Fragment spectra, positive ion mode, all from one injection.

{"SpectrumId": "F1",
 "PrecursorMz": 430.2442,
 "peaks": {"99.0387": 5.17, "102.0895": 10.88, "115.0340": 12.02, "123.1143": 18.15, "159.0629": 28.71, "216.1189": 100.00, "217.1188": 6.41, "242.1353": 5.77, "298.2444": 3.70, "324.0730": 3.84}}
Ion formula C21H36NO8+; adduct and structure open. A better scan would help confirm this. Much of the strong signal is not assigned to this ion. Eluted at 197 s.

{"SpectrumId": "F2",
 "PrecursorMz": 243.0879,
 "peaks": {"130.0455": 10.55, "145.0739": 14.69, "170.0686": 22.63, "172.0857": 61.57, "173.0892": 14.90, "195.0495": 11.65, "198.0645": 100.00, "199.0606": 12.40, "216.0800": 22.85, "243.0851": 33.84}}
Likely lumichrome, Cc1cc2nc3[nH]c(=O)[nH]c(=O)c3nc2cc1C (C12H10N4O2, [M+H]+). Eluted at 202 s.

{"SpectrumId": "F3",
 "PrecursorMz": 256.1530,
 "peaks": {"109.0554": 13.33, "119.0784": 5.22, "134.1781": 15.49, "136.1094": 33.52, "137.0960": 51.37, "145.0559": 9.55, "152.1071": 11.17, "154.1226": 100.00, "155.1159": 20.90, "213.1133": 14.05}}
Tentative composition C13H22NO4+. (p = 0.65). Eluted at 207 s.
Peak formulas, by exact mass: 137.0960: C9H13O+; 152.1071: C9H14NO+; 154.1226: C9H16NO+; 213.1133: C11H17O4+ (loss of C2H5N)

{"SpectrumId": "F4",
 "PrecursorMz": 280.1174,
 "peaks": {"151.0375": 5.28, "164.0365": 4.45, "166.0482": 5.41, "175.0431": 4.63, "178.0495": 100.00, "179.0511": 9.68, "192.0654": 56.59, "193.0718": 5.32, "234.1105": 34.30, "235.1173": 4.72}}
C14H18NO5+; most likely C14H17NO5 as [M+H]+. No structure assigned. A better scan would help confirm this. (p = 0.90). Eluted at 215 s.
Peak formulas, by exact mass: 178.0495: C9H8NO3+; 192.0654: C10H10NO3+ (loss of C4H8O2)

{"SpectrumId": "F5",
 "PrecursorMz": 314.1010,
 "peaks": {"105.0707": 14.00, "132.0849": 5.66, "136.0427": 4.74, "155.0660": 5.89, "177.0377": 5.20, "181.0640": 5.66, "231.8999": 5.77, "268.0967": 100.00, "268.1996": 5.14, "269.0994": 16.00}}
Neutral losses: CH2O2 to 268.0967. Low-mass fragments fit 105.0707 C8H9+. Candidate ion formulas, none certain: C9H20N3O7S+ 0.18. Eluted at 216 s.

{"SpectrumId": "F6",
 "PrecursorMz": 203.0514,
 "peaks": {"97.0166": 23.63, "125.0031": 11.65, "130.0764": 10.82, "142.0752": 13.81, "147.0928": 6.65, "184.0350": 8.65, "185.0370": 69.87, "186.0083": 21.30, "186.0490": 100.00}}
Ion formula C12H11OS+; adduct and structure open. A better scan would help confirm this. Eluted at 250 s.

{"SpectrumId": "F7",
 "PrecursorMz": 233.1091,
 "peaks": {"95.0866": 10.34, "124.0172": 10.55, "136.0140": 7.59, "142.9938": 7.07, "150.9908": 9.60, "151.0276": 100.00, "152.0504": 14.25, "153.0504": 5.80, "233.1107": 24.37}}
Ion formula C13H17N2S+; adduct and structure open. A better scan would help confirm this. Much of the strong signal is not assigned to this ion. Eluted at 253 s.

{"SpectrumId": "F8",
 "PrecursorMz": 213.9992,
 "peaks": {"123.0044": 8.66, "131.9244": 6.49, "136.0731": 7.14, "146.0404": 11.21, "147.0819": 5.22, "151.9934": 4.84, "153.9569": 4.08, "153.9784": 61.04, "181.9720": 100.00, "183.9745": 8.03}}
Reads as inorganic or metal-containing ion. (p = 0.80). Eluted at 256 s.

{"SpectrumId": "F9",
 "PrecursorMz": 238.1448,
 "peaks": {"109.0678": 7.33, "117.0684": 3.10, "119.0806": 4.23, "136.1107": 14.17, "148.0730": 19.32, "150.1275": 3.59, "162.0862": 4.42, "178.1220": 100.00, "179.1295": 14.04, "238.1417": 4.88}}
C13H20NO3+; most likely C13H19NO3 as [M+H]+. No structure assigned. A better scan would help confirm this. (p = 0.73). Eluted at 277 s.
Peak formulas, by exact mass: 178.1220: C11H16NO+ (loss of C2H4O2); 179.1295: C11H17NO+•; 238.1417: C13H20NO3+ precursor

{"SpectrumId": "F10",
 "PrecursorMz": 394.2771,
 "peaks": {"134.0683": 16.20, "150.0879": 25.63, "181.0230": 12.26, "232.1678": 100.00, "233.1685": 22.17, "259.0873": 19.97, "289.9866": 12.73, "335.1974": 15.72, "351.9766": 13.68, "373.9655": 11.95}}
Tentative composition C26H36NO2+. A better scan would help confirm this. Much of the strong signal is not assigned to this ion. Eluted at 291 s.

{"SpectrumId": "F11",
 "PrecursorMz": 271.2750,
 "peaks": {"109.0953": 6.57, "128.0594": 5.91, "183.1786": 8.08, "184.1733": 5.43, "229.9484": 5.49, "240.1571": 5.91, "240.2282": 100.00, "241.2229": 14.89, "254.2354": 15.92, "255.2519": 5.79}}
Ion formula C16H35N2O+; adduct and structure open. A better scan would help confirm this. Much of the strong signal is not assigned to this ion. Eluted at 294 s.

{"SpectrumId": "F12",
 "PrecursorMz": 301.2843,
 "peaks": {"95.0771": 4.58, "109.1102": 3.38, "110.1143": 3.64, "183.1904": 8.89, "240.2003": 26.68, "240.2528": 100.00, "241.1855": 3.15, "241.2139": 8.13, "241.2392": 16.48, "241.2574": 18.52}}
Ion formula C17H37N2O2+; adduct and structure open. A better scan would help confirm this. Much of the strong signal is not assigned to this ion. Eluted at 297 s.

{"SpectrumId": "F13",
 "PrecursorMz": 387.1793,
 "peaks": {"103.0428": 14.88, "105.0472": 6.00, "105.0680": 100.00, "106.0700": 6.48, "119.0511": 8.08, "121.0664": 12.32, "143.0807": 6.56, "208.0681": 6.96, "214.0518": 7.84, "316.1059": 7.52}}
Ion formula C22H27O6+; adduct and structure open. A better scan would help confirm this. Much of the strong signal is not assigned to this ion. Eluted at 298 s.

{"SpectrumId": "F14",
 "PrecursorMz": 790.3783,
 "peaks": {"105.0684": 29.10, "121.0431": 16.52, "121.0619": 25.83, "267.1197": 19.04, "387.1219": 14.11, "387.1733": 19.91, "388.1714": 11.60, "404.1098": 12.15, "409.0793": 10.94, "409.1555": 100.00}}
C44H56NO12+; most likely C22H26O6 as [2M+NH4]+. No structure assigned. Another ion of the same compound would help confirm this. (p = 0.73). Eluted at 300 s.
Peak formulas, by exact mass: 387.1219: C24H19O5+; 387.1733: C29H23O+; 388.1714: C28H22NO+

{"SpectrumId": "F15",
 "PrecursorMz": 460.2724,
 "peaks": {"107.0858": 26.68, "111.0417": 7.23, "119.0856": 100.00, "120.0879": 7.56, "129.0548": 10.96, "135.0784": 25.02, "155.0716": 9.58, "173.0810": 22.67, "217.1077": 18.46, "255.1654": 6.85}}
Tentative composition C26H38NO6+. A better scan would help confirm this. (p = 0.88). Eluted at 324 s.
Peak formulas, by exact mass: 107.0858: C8H11+; 119.0856: C9H11+; 129.0548: C6H9O3+; 155.0716: C8H11O3+; 173.0810: C8H13O4+; 217.1077: C10H17O5+

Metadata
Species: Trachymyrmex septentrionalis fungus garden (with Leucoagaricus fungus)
Mass spectrometer: maXis
Run details: extract: dichloromethane-methanol 2:1; setting: Georgia (colony collection site); method: UPLC C18 reversed phase, maXis Q-TOF, ESI positive; material: fungus garden; health: healthy; latitude and longitude as deposited: 33.08 N, 81.77 W
Dataset: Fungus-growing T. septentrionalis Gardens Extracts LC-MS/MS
Tags: Trachymyrmex septentrionalis
Accession: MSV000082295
